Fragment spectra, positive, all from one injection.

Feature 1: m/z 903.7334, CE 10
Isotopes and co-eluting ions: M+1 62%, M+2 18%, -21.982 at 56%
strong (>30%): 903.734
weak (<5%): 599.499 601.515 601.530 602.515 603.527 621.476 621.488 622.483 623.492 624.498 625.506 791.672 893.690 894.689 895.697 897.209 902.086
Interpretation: Best ion formula, uncertain: C57H100NaO6+. RT = 12.2 min

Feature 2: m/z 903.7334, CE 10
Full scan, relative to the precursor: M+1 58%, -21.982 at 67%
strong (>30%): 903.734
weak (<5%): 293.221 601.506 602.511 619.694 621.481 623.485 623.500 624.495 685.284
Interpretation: Ion formula C57H100NaO6+; adduct and structure open. This scan alone may not settle the call. RT = 12.2 min

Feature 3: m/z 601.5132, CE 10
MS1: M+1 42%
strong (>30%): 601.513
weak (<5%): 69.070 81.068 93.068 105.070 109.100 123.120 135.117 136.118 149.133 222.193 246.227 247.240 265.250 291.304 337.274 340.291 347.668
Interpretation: Best ion formula, uncertain: C39H69O4+. RT = 12.2 min

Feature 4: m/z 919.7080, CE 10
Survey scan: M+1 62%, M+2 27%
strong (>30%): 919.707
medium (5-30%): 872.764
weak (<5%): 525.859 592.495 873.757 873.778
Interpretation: Best ion formula, uncertain: C57H100KO6+. This ion alone may not settle the call. RT = 12.3 min

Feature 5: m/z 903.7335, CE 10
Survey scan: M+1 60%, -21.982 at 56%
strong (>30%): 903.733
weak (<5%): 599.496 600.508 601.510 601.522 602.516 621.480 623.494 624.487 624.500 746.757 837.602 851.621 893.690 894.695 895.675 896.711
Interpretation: Best ion formula, uncertain: C57H100NaO6+. RT = 12.1 min

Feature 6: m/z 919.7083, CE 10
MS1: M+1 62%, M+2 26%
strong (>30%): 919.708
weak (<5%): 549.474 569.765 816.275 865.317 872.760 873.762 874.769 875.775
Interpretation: Best ion formula, uncertain: C57H100KO6+. This ion alone may not settle the call. RT = 12.1 min

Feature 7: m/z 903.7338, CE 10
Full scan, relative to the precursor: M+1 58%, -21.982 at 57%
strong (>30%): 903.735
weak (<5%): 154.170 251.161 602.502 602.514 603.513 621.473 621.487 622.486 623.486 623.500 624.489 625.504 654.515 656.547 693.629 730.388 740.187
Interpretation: Ion C57H100NaO6+, likely [M+Na]+ of C57H100O6; structure open. Class: Glycerolipids. This scan alone may not settle the call. Confidence 0.89. RT = 12.1 min

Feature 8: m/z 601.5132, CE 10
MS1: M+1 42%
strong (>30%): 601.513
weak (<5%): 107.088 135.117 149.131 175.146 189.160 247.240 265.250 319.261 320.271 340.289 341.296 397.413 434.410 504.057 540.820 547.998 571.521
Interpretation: Best ion formula, uncertain: C39H69O4+. RT = 12.3 min

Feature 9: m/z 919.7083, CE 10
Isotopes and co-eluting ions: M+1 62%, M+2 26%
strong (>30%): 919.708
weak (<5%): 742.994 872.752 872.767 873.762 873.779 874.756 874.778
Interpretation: Best ion formula, uncertain: C57H100KO6+. This ion alone may not settle the call. RT = 12.1 min

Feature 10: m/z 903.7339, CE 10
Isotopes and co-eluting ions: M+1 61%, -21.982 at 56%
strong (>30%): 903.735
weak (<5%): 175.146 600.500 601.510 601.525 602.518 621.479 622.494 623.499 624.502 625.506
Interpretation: Ion formula C57H100NaO6+; adduct and structure open. This scan alone may not settle the call. RT = 12.1 min

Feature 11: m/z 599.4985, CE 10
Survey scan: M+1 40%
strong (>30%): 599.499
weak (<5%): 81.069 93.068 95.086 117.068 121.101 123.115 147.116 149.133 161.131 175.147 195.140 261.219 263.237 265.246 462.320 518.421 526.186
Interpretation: Best ion formula, uncertain: C39H67O4+. RT = 12.2 min

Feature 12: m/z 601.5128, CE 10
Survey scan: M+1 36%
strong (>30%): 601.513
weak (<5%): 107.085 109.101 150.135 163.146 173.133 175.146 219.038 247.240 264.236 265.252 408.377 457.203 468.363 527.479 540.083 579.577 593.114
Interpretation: Best ion formula, uncertain: C39H69O4+. This scan alone may not settle the call. RT = 12.1 min

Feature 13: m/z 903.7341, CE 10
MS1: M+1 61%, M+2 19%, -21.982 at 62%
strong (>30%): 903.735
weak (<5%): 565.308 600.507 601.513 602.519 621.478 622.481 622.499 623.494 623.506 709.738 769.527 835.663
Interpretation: Ion formula C57H100NaO6+; adduct and structure open. This scan alone may not settle the call. RT = 12.2 min

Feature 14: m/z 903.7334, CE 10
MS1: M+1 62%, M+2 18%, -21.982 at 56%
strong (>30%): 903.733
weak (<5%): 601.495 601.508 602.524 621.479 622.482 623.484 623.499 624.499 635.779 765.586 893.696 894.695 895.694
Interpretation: Best ion formula, uncertain: C57H100NaO6+. RT = 12.1 min

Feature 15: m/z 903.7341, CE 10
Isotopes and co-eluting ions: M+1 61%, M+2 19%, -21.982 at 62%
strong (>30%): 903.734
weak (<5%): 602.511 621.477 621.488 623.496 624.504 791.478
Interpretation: Ion C57H100NaO6+, likely [M+Na]+ of C57H100O6; structure open. Class: Glycerolipids. Confidence 0.87. RT = 12.2 min

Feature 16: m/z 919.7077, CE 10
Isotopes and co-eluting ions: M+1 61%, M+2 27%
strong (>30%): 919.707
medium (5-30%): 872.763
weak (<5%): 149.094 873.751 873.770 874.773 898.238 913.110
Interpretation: Best ion formula, uncertain: C57H100KO6+. This ion alone may not settle the call. RT = 12.1 min

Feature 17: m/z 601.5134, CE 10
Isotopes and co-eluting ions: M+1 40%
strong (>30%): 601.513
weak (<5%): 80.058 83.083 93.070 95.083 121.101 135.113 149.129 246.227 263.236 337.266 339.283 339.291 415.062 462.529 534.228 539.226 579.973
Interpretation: Best ion formula, uncertain: C39H69O4+. This scan alone may not settle the call. RT = 12.2 min

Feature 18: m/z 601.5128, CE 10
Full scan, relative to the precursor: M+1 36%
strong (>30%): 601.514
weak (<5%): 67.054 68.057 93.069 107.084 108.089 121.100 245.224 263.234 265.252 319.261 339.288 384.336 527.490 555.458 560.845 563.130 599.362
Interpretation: Best ion formula, uncertain: C39H69O4+. RT = 12.1 min

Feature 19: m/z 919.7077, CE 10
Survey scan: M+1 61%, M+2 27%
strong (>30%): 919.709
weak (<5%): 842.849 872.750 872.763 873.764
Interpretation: Best ion formula, uncertain: C57H100KO6+. This ion alone may not settle the call. RT = 12.1 min

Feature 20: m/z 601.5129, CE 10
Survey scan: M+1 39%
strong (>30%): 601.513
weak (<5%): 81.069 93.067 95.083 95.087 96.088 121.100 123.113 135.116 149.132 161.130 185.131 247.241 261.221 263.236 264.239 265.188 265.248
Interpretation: Best ion formula, uncertain: C39H69O4+. RT = 12.1 min

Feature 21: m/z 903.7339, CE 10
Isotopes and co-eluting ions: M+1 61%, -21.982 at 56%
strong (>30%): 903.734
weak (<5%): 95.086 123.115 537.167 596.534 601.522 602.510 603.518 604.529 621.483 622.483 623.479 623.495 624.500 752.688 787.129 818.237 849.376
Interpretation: Best ion formula, uncertain: C57H100NaO6+. This scan alone may not settle the call. RT = 12.1 min

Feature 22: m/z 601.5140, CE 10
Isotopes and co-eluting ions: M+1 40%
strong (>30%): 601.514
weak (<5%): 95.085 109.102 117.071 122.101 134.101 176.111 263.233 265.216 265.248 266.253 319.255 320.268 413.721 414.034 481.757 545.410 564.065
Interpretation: Best ion formula, uncertain: C39H69O4+. This scan alone may not settle the call. RT = 12.1 min

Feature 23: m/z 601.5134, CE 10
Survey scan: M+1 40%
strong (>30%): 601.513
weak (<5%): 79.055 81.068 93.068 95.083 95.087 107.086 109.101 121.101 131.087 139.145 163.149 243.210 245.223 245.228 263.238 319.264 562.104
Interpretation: Best ion formula, uncertain: C39H69O4+. This scan alone may not settle the call. RT = 12.2 min

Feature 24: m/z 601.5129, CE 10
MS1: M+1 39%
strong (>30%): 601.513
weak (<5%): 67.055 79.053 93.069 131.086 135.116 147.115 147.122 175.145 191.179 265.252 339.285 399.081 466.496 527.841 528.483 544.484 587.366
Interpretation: Best ion formula, uncertain: C39H69O4+. This scan alone may not settle the call. RT = 12.2 min

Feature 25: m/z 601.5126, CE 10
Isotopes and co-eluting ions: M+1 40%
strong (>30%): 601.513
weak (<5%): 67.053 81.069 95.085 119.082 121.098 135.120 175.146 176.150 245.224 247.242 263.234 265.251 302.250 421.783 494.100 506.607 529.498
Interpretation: Best ion formula, uncertain: C39H69O4+. This scan alone may not settle the call. RT = 12.1 min

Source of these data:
Mass spectrometer: Waters SYNAPT G2-S
